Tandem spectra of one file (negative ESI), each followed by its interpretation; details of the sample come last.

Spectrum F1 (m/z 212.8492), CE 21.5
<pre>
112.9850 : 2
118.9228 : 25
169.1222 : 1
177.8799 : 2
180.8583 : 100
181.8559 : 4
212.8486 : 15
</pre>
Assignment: Likely inorganic or metal-containing ion. The spectrum may be mixed. Elutes at 29.6 min.

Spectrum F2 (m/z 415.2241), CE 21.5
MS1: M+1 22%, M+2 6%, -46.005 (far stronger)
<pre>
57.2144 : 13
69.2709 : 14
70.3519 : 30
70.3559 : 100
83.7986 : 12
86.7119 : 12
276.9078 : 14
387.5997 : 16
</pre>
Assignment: Ion formula probably C23H31N2O5-. A better scan would help confirm this. Much of the strong signal is not assigned to this ion. Elutes at 29.6 min.

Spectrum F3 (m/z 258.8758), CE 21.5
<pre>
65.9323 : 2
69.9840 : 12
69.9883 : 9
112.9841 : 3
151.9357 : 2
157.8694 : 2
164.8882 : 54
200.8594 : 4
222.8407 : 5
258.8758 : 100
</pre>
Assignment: Likely inorganic or metal-containing ion. Elutes at 29.7 min.

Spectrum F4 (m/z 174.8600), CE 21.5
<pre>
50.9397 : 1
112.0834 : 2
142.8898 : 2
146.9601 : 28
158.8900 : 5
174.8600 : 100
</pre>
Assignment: Likely inorganic or metal-containing ion. A better scan would help confirm this. Elutes at 29.6 min.

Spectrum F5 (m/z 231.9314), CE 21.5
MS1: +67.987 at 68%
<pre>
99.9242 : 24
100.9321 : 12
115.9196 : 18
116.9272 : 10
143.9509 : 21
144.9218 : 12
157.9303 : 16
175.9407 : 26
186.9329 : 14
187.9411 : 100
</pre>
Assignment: Likely inorganic or metal-containing ion. Elutes at 29.7 min.

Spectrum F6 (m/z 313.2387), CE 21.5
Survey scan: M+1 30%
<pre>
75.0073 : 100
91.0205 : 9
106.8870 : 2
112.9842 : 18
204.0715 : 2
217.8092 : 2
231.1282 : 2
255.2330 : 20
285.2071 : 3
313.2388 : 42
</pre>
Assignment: Ion C18H33O4-, likely [M-H]- of C18H34O4; structure open. Much of the strong signal is not assigned to this ion. Elutes at 29.6 min.

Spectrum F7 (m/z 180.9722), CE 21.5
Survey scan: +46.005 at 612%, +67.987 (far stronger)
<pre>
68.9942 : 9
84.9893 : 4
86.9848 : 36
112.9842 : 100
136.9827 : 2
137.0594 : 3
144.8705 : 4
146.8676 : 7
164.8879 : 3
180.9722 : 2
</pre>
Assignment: Likely inorganic or metal-containing ion. Elutes at 29.6 min.

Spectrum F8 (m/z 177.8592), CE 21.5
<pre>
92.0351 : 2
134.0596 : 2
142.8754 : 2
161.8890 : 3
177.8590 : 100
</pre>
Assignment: Likely inorganic or metal-containing ion. A better scan would help confirm this. Elutes at 29.7 min.

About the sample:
Organism or sample type: Solanum lycopersicum
Instrument: Thermo Q Exactive Plus Orbitrap
Run details: method: C30 reversed phase, negative mode; treatment: hypoxia (48 h waterlogging); strain: Moneymaker; extract: isopropanol/chloroform/methanol lipid extraction; material: roots; chromatography: Reversed phase; Thermo Accucore C30 (150 x 2.1mm,2.6um)
Dataset: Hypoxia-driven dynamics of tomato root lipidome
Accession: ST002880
